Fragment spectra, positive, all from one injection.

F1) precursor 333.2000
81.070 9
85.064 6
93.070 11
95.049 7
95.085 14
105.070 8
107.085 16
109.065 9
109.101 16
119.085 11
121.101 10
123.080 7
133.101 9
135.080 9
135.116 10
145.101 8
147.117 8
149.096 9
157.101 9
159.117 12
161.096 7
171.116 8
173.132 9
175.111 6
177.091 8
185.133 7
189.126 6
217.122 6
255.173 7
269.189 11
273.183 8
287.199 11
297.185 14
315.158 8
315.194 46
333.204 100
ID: By mass alone: 173.132 C13H17+, 171.116 C13H15+, 159.117 C12H15+, 157.101 C12H13+, 149.096 C10H13O+, 147.117 C11H15+, 145.101 C11H13+, 135.116 C10H15+, 135.080 C9H11O+, 133.101 C10H13+, 123.080 C8H11O+, 121.101 C9H13+, 119.085 C9H11+, 109.101 C8H13+, 109.065 C7H9O+, 107.085 C8H11+, 105.070 C8H9+, 95.085 C7H11+, 95.049 C6H7O+, 93.070 C7H9+, 85.064 C5H9O+, 81.070 C6H9+. RT 576 s.

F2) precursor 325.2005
81.070 5 C6H9+
83.086 4
85.065 2
93.070 5 C7H9+
95.049 5 C6H7O+
95.085 6 C7H11+
97.065 2
105.070 2
107.085 6 C8H11+
109.101 7 C8H13+
111.044 6 C6H7O2+
111.080 5 C7H11O+
119.085 2
121.101 7 C9H13+
123.081 2
125.096 4
131.085 4
133.101 5 C10H13+ (loss of C8H16O5)
145.101 2
149.096 4
153.055 9 C8H9O3+ (loss of C10H20O2)
157.101 3
159.117 4
161.096 2
163.111 2
181.049 15 C9H9O4+ (loss of C9H20O)
181.122 2
191.107 13 C12H15O2+ (loss of C6H14O3)
209.117 57 C12H17O3+ (loss of C6H12O2)
219.101 8
237.112 100 C13H17O4+ (loss of C5H12O)
265.180 6 C16H25O3+ (loss of C2H4O2)
267.135 2
269.137 11 C14H21O5+ (loss of C4H8)
293.174 16 C17H25O4+ (loss of CH4O)
308.192 2
ID: C18H29O5+; most likely C18H28O5 as [M+H]+. No structure assigned. RT 577 s.

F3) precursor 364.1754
81.070 3 C6H9+
93.070 4 C7H9+
95.049 7 C6H7O+
97.065 5 C6H9O+
107.085 8 C8H11+
109.065 21 C7H9O+
119.085 4 C9H11+
121.101 8 C9H13+
125.096 7 C8H13O+
135.080 4 C9H11O+
137.060 6 C8H9O2+
139.075 3 C8H11O2+
157.101 3 C12H13+
159.117 3 C12H15+
163.111 4 C11H15O+
165.054 20 C9H9O3+ (loss of C10H17NO3)
167.106 3 C10H15O2+ (loss of C9H11NO4)
168.065 20 C8H10NO3+ (loss of C11H16O3)
182.081 3 C9H12NO3+ (loss of C10H14O3)
187.111 5 C13H15O+ (loss of C6H11NO5)
203.106 7 C13H15O2+ (loss of C6H11NO4)
205.122 16 C13H17O2+ (loss of C6H9NO4)
208.097 3 C11H14NO3+ (loss of C8H12O3)
223.097 6 C12H15O4+ (loss of C7H11NO2)
229.122 4 C15H17O2+ (loss of C4H9NO4)
231.102 3 C14H15O3+ (loss of C5H11NO3)
245.153 5 C16H21O2+ (loss of C3H5NO4)
255.173 3 C18H23O+ (loss of CH3NO5)
263.163 3 C16H23O3+ (loss of C3H3NO3)
287.163 5 C18H23O3+ (loss of CH3NO3)
305.174 11 C18H25O4+ (loss of CHNO2)
320.148 5 C17H22NO5+ (loss of C2H4O)
329.173 4
329.210 4
347.185 7
364.175 100 C19H26NO6+ precursor
ID: Ion formula probably C19H26NO6+. RT 578 s.

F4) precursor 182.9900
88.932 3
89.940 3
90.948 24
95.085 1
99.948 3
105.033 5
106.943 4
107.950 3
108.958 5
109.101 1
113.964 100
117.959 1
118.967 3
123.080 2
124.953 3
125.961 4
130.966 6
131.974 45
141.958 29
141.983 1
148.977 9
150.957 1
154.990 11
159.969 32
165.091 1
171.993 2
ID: Reads as inorganic or metal-containing ion. RT 578 s.

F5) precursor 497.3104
81.070 15 C6H9+
83.049 10 C5H7O+
85.065 7 C5H9O+
93.070 12 C7H9+
95.049 18 C6H7O+
95.085 10 C7H11+
105.070 9 C8H9+
107.085 17 C8H11+
109.064 12 C7H9O+
109.101 100 C8H13+
111.080 5 C7H11O+
119.085 6 C9H11+
121.101 10 C9H13+
123.117 10 C9H15+
127.075 10 C7H11O2+
133.101 5 C10H13+
135.080 7 C9H11O+
135.117 5 C10H15+
145.101 10 C11H13+
147.116 5 C11H15+
151.111 10 C10H15O+
153.091 4 C9H13O2+
155.070 12 C8H11O3+
159.117 8 C12H15+
175.111 5 C12H15O+
177.127 4 C12H17O+
177.164 6 C13H21+
187.111 4 C13H15O+
193.159 12 C13H21O+
195.138 5 C12H19O2+
203.107 5 C13H15O2+
205.121 8 C13H17O2+
225.163 4 C17H21+
229.122 4 C15H17O2+
285.184 5
303.196 5 C19H27O3+ (loss of C8H18O5)
ID: C27H45O8+; most likely C27H44O8 as [M+H]+. No structure assigned. RT 579 s.

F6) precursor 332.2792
79.054 3
81.070 10 C6H9+
83.086 17 C6H11+
85.065 3
91.054 11 C7H7+
93.070 31 C7H9+
95.085 54 C7H11+
97.065 12 C6H9O+
107.085 38 C8H11+
109.065 4
109.101 28 C8H13+
111.080 10 C7H11O+
119.085 13 C9H11+
121.101 24 C9H13+
123.117 8 C9H15+
125.096 7 C8H13O+
133.101 3
135.080 4
135.117 100 C10H15+ (loss of C8H23NO4)
137.096 3
145.101 3
147.081 3
149.133 14 C11H17+ (loss of C7H21NO4)
153.127 24 C10H17O+ (loss of C8H21NO3)
159.117 3
161.096 3
191.179 46
209.190 4
213.128 4
269.189 3
291.194 3
297.182 14
300.195 3
314.180 10
314.214 4
315.194 23
ID: C18H38NO4+; most likely C18H34O4 as [M+NH4]+. No structure assigned. RT 579 s.
Ranked candidates for C18H34O4 [M+NH4]+: CC(C)CC(C)(C#CC(C)(CC(C)C)OCCO)OCCO (0.29) | not listed (0.71)

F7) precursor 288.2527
81.070 3
85.065 13 C5H9O+
88.076 47 C4H10NO+
93.070 2
94.065 7 C6H8N+ (loss of C10H26O3)
95.085 11 C7H11+ (loss of C9H23NO3)
97.065 2
106.065 10 C7H8N+ (loss of C9H26O3)
106.086 100 C4H12NO2+ (loss of C12H22O)
107.085 2
109.101 5 C8H13+ (loss of C8H21NO3)
123.116 2
125.096 54 C8H13O+ (loss of C8H21NO2)
132.081 2
146.096 35
148.112 15 C10H14N+ (loss of C6H20O3)
149.132 6 C11H17+ (loss of C5H17NO3)
162.127 18
164.107 24
167.143 11
172.112 6
173.097 2
197.096 6
200.143 63
204.138 7
211.111 10
215.106 10
216.138 8
218.154 38
227.200 23 C14H27O2+ (loss of C2H7NO)
228.137 2
232.169 14
242.155 2
270.157 2
270.186 8
288.254 14 C16H34NO3+ precursor
ID: [M+H]+ of C16H33NO3; a weak lead is Lauryl diethanolamide, CCCCCCCCCCCC(=O)N(CCO)CCO or something close to it. RT 580 s.
Ranked candidates for C16H33NO3 [M+H]+: Lauryl diethanolamide, CCCCCCCCCCCC(=O)N(CCO)CCO (0.64) | not listed (0.36)

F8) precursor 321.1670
81.070 72 C6H9+
83.049 30 C5H7O+
85.065 44 C5H9O+
93.070 62 C7H9+
95.049 28 C6H7O+
95.085 88 C7H11+
97.065 29 C6H9O+
105.070 37 C8H9+
107.085 77 C8H11+
109.065 44 C7H9O+
109.101 83 C8H13+
119.085 76 C9H11+
121.101 63 C9H13+
123.080 32 C8H11O+ (loss of C8H15NaO4)
123.117 70 C9H15+ (loss of C7H11NaO5)
125.096 31 C8H13O+ (loss of C8H13NaO4)
131.085 31 C10H11+ (loss of C6H15NaO5)
133.101 49 C10H13+ (loss of C6H13NaO5)
145.101 40 C11H13+ (loss of C5H13NaO5)
147.117 50 C11H15+ (loss of C5H11NaO5)
149.096 28 C10H13O+ (loss of C6H13NaO4)
149.133 28 C11H17+ (loss of C5H9NaO5)
151.112 30 C10H15O+ (loss of C6H11NaO4)
159.117 74 C12H15+ (loss of C4H11NaO5)
171.117 30 C13H15+ (loss of C3H11NaO5)
173.132 55 C13H17+ (loss of C3H9NaO5)
175.112 35 C12H15O+ (loss of C4H11NaO4)
195.099 33 C9H16NaO3+ (loss of C7H10O2)
205.122 28 C13H17O2+ (loss of C3H9NaO3)
257.190 31
275.201 30
285.184 42
303.159 30
303.195 100
303.230 36
321.167 96 C16H26NaO5+ precursor
ID: Ion formula probably C16H26NaO5+. Another ion of the same compound would help confirm this. RT 581 s.

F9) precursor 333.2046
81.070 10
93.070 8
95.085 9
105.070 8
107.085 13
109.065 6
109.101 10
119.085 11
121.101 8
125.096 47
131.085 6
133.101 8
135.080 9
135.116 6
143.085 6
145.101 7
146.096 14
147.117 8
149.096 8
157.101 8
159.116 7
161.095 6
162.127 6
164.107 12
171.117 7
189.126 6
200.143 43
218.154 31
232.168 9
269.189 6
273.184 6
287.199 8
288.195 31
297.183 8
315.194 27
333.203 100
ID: Losses from the precursor: H2O to 315.194, 2 H2O to 297.183, CH2O2 to 287.199, C2H4O2 to 273.184. By mass alone: 162.127 C11H16N+, 159.116 C12H15+, 157.101 C12H13+, 149.096 C10H13O+, 147.117 C11H15+, 146.096 C10H12N+, 145.101 C11H13+, 143.085 C11H11+, 135.116 C10H15+, 135.080 C9H11O+, 133.101 C10H13+, 131.085 C10H11+, 125.096 C8H13O+, 121.101 C9H13+, 119.085 C9H11+, 109.101 C8H13+, 109.065 C7H9O+, 107.085 C8H11+, 105.070 C8H9+, 95.085 C7H11+, 93.070 C7H9+, 81.070 C6H9+. RT 582 s.

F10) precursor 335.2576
81.070 30 C6H9+
93.070 30 C7H9+
95.085 30 C7H11+
105.070 37 C8H9+
107.086 37 C8H11+
109.065 20 C7H9O+
109.101 27 C8H13+
111.080 17 C7H11O+
119.086 30 C9H11+
121.064 16 C8H9O+
121.101 26 C9H13+
123.080 23 C8H11O+
131.085 24 C10H11+
133.101 30 C10H13+
135.080 24 C9H11O+
135.116 16 C10H15+
145.101 26 C11H13+ (loss of C10H22O3)
147.117 35 C11H15+ (loss of C10H20O3)
157.101 20 C12H13+ (loss of C9H22O3)
159.117 24 C12H15+ (loss of C9H20O3)
161.096 16 C11H13O+ (loss of C10H22O2)
161.132 17 C12H17+ (loss of C9H18O3)
171.116 21 C13H15+ (loss of C8H20O3)
173.132 20 C13H17+ (loss of C8H18O3)
179.106 17 C11H15O2+ (loss of C10H20O)
183.117 18 C14H15+ (loss of C7H20O3)
187.148 18 C14H19+ (loss of C7H16O3)
197.132 20
215.142 20
233.153 31 C15H21O2+ (loss of C6H14O)
271.206 24
285.184 46
299.200 39
317.210 100
317.247 34 C21H33O2+ (loss of H2O)
318.214 17
ID: Composition C21H35O3+; not identified further. RT 586 s.

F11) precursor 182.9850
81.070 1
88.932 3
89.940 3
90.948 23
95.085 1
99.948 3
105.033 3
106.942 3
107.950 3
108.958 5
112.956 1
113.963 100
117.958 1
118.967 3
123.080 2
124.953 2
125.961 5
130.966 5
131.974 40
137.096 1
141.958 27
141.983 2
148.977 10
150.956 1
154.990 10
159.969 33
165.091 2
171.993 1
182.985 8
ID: Reads as inorganic or metal-containing ion. RT 588 s.

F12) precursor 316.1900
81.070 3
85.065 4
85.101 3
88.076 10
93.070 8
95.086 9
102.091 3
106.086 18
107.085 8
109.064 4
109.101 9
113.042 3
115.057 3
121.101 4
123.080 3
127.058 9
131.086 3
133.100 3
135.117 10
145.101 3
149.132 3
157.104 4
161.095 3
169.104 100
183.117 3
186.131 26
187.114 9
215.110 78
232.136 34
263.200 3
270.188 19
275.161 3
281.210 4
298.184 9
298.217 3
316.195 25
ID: By mass alone: 135.117 C10H15+, 109.101 C8H13+, 107.085 C8H11+, 106.086 C4H12NO2+, 95.086 C7H11+, 93.070 C7H9+, 88.076 C4H10NO+. RT 589 s.

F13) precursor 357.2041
81.070 7 C6H9+
83.049 3 C5H7O+
93.070 6 C7H9+
95.049 5 C6H7O+
95.085 11 C7H11+
97.065 5 C6H9O+
105.070 3 C8H9+
107.085 8 C8H11+
109.064 5 C7H9O+
109.101 6 C8H13+
119.085 7 C9H11+
121.065 3 C8H9O+
121.101 6 C9H13+
123.080 5 C8H11O+
125.096 5 C8H13O+
133.101 7 C10H13+
135.080 6 C9H11O+
137.096 2 C9H13O+
143.085 3 C11H11+
145.101 5 C11H13+
147.080 3 C10H11O+
147.117 5 C11H15+
149.096 6 C10H13O+
157.101 3 C12H13+
159.117 5 C12H15+ (loss of C8H15NaO4)
161.096 3 C11H13O+ (loss of C9H17NaO3)
169.101 3 C13H13+ (loss of C7H17NaO4)
171.116 6 C13H15+ (loss of C7H15NaO4)
183.117 5 C14H15+ (loss of C6H15NaO4)
184.096 6
195.101 5 C11H15O3+ (loss of C9H15NaO)
197.131 3 C15H17+ (loss of C5H13NaO4)
339.194 7
339.231 11
339.344 2
357.203 100 C20H30NaO4+ precursor
ID: Ion formula probably C20H30NaO4+. RT 589 s.

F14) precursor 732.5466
81.070 2
86.096 1
93.070 1
95.048 1
97.064 1
99.080 2
101.096 5 C6H13O+
109.101 1
115.075 16 C6H11O2+
117.091 100 C6H13O2+
119.086 1
155.106 1
159.080 1
159.138 2
163.150 1
175.133 41 C9H19O3+
184.073 8
196.976 1
229.086 1
233.174 16 C12H25O4+
290.232 1
291.216 5 C15H31O5+
447.345 4
ID: Likely PPG (12), CC(O)COC(C)COC(C)COC(C)COC(C)COC(C)COC(C)COC(C)COC(C)COC(C)COC(C)COC(C)CO (C36H74O13, [M+NH4]+). RT 591 s.
Ranked candidates for C36H74O13 [M+NH4]+: PPG (12), CC(O)COC(C)COC(C)COC(C)COC(C)COC(C)COC(C)COC(C)COC(C)COC(C)COC(C)COC(C)CO (0.89) | not listed (0.11)

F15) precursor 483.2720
81.070 16 C6H9+
83.086 15 C6H11+
85.065 6 C5H9O+
93.070 5 C7H9+
95.049 4 C6H7O+
95.085 18 C7H11+
97.101 7 C7H13+
104.107 22
105.069 5 C8H9+
107.086 18 C8H11+
109.064 13 C7H9O+
109.101 6 C8H13+
119.085 7 C9H11+
121.101 21 C9H13+
123.080 5 C8H11O+
123.117 7 C9H15+
131.086 5 C10H11+
133.101 13 C10H13+
135.080 7 C9H11O+
135.116 12 C10H15+
137.096 5 C9H13O+
145.101 8 C11H13+
149.097 5 C10H13O+
151.111 4 C10H15O+
159.118 11
161.132 5 C12H17+
171.117 5 C13H15+
175.112 7 C12H15O+
175.147 6 C13H19+
184.073 26 C9H12O4+•
185.133 4
187.112 4 C13H15O+
189.092 4
311.257 100 C19H35O3+ (loss of C3H9O6P)
447.347 4
465.306 5
ID: C22H44O9P+; most likely C22H43O9P as [M+H]+. No structure assigned. This scan alone may not settle the call. RT 592 s.

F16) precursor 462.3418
81.070 16 C6H9+
83.086 5 C6H11+
85.065 6 C5H9O+
93.070 12 C7H9+
95.085 16 C7H11+
104.107 91 C5H14NO+
105.070 5 C8H9+
107.085 13 C8H11+
109.101 16 C8H13+
111.044 4 C6H7O2+
111.080 5 C7H11O+
119.086 6 C9H11+
121.101 10 C9H13+
123.080 12 C8H11O+
123.117 5 C9H15+
125.095 3
131.085 4 C10H11+
132.102 17 C6H14NO2+
133.101 5 C10H13+
135.081 3
143.086 5 C11H11+
145.101 12 C11H13+
147.117 6 C11H15+
149.096 4 C10H13O+
151.112 4 C10H15O+
153.092 4
157.100 9 C12H13+
159.117 11 C12H15+
163.111 4 C11H15O+
169.102 4 C13H13+
173.132 5 C13H17+
185.133 4 C14H17+
187.112 3
199.148 3
447.346 4
462.341 100 C24H48NO7+ precursor
ID: [M+H]+ of C24H47NO7; a weak lead is LDGCC 14:0, CCCCCCCCCCCCCC(=O)OCC(O)COC(OCC[N+](C)(C)C)C(=O)[O-] or something close to it. This scan alone may not settle the call. RT 597 s.
Ranked candidates for C24H47NO7 [M+H]+: LDGCC 14:0, CCCCCCCCCCCCCC(=O)OCC(O)COC(OCC[N+](C)(C)C)C(=O)[O-] (0.32) | not listed (0.68)
